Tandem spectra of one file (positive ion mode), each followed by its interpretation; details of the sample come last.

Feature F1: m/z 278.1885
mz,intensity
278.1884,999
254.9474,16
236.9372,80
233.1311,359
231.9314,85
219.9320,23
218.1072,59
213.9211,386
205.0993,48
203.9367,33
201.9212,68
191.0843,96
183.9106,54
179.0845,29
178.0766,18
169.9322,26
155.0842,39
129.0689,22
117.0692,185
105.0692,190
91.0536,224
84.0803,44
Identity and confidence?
Ion formula C20H24N+; adduct and structure open. Class: Dibenzocycloheptenes. Estimated probability 1.00. Elutes at 4.2 min.
Peaks: 84.0803 = C5H10N+; 91.0536 = C7H7+; 105.0692 = C8H9+; 117.0692 = C9H9+; 129.0689 = C10H9+; 155.0842 = C12H11+; 179.0845 = C14H11+ (loss of C6H13N); 191.0843 = C15H11+ (loss of C5H13N); 205.0993 = C16H13+ (loss of C4H11N); 218.1072 = C17H14+•; 233.1311 = C18H17+ (loss of C2H7N); 278.1884 = C20H24N+ precursor

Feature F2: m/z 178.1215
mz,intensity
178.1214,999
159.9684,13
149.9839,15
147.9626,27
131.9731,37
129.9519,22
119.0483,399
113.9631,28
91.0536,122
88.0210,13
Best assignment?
Ion formula C11H16NO+; adduct and structure open. A better scan would help confirm this. Estimated probability 0.98. Elutes at 0.7 min.
Ranked candidates for C11H16NO [M]+: trimethyl(phenacyl)azanium, C[N+](C)(C)CC(=O)c1ccccc1, p=0.46; none of these, p=0.54
Peaks: 91.0536 = C7H7+ (loss of C4H9NO); 119.0483 = C8H7O+ (loss of C3H9N); 178.1214 = C11H16NO+ precursor

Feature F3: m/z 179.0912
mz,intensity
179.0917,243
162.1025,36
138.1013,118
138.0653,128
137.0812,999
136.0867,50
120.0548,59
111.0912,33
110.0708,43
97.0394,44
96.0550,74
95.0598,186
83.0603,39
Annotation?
Ion C8H11N4O+, likely [M+H]+ of C8H10N4O; structure open. Estimated probability 0.82. Elutes at 7.2 min.
Peaks: 95.0598 = C5H7N2+ (loss of C3H4N2O); 96.0550 = C4H6N3+ (loss of C4H5NO); 97.0394 = C4H5N2O+ (loss of C4H6N2); 110.0708 = C5H8N3+ (loss of C3H3NO); 120.0548 = C6H6N3+ (loss of C2H5NO); 136.0867 = C7H10N3+ (loss of HNCO); 137.0812 = C6H9N4+ (loss of C2H2O); 138.0653 = C6H8N3O+ (loss of C2H3N); 179.0917 = C8H11N4O+ precursor

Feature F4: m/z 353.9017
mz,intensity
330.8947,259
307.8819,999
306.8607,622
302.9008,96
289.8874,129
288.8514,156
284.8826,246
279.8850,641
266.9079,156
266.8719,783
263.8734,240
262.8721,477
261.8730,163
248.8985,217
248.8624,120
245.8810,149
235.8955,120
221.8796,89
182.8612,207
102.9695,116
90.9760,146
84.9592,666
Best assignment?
Likely inorganic or metal-containing ion. Estimated probability 0.65. Elutes at 8.1 min.

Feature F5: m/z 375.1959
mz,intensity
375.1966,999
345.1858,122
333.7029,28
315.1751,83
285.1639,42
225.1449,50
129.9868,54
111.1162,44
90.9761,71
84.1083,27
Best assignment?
Ion C16H32NaO8+, likely [M+Na]+ of C16H32O8; structure open. Estimated probability 0.86. Elutes at 7.0 min.
Peaks: 111.1162 = C8H15+; 225.1449 = C11H22NaO3+; 315.1751 = C14H28NaO6+ (loss of C2H4O2); 345.1858 = C15H30NaO7+ (loss of CH2O); 375.1966 = C16H32NaO8+ precursor

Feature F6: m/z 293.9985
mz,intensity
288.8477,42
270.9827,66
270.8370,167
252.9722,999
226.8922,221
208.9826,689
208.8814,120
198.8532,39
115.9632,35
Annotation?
Likely inorganic or metal-containing ion. Estimated probability 0.80. Elutes at 8.2 min.

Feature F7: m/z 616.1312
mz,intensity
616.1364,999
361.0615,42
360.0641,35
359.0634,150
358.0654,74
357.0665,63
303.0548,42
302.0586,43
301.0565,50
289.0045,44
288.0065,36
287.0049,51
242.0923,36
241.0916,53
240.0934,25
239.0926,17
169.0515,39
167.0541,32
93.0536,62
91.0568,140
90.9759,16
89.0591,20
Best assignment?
No confident formula. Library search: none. Elutes at 7.3 min.

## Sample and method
MS platform: Q Exactive
Run type: blank
Data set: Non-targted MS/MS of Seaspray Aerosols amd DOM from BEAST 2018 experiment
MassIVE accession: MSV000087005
